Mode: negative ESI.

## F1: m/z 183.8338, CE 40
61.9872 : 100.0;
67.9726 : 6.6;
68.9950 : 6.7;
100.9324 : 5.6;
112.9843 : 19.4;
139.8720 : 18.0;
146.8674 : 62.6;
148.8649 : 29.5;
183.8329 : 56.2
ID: Reads as inorganic or metal-containing ion. Retention 6.5 min.

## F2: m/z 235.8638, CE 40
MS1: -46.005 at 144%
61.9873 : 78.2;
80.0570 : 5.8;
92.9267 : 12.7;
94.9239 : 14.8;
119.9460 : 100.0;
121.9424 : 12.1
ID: Reads as inorganic or metal-containing ion. Retention 6.6 min.

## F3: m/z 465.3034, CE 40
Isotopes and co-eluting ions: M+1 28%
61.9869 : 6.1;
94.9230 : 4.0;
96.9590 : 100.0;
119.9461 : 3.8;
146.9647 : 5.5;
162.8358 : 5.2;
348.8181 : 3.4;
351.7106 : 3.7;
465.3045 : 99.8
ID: Candidate ion formulas, none certain: C27H45O4S- (40% of fragment height). Retention 6.8 min.

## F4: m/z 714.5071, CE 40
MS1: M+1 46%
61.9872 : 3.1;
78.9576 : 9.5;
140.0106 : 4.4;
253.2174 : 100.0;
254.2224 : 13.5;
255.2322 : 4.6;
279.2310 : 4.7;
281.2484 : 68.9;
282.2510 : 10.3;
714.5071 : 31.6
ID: Ion formula probably C39H73NO8P-. This spectrum alone may not be enough to confirm it. Retention 7.0 min.

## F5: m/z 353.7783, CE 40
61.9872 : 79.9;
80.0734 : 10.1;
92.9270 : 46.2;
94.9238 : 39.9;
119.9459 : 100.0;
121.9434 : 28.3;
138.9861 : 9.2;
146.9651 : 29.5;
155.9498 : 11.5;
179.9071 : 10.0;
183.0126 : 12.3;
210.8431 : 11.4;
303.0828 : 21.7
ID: Reads as inorganic or metal-containing ion. Retention 7.2 min.

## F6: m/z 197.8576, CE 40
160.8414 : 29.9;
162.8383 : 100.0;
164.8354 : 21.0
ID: Reads as inorganic or metal-containing ion. The spectrum may be mixed. Retention 7.3 min.

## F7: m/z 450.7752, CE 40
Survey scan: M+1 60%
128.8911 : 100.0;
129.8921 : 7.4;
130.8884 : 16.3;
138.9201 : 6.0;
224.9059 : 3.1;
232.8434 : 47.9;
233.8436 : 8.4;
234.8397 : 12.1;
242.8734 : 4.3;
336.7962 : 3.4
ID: Reads as inorganic or metal-containing ion. Retention 7.4 min.

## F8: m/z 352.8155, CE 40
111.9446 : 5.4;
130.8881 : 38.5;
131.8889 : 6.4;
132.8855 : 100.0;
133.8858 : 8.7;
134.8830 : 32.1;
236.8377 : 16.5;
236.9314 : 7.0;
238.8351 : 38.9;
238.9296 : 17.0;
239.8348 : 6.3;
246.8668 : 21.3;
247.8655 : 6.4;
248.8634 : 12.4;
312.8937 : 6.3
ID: Reads as inorganic or metal-containing ion. Retention 7.4 min.

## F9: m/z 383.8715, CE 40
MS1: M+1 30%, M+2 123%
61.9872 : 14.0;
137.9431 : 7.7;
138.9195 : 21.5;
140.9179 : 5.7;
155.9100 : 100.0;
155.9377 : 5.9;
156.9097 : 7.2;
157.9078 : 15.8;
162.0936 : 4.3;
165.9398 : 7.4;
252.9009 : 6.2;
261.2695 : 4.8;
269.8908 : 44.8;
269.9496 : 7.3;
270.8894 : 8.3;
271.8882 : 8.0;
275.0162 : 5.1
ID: Reads as inorganic or metal-containing ion. Retention 7.4 min.

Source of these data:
Organism or sample type: Homo sapiens
Instrument: Thermo Q Exactive HF-X Orbitrap
Run details: method: negative ion mode; genotype: ESRP1 knockdown (shRNA); material: gastric cancer cells; strain: SNU-668 Erastin-resistant; chromatography: Reversed phase; ACQUITY UPLC HSS T3 (100 x 2.1 mm, 1.8 µm); treatment: Knockout
Study: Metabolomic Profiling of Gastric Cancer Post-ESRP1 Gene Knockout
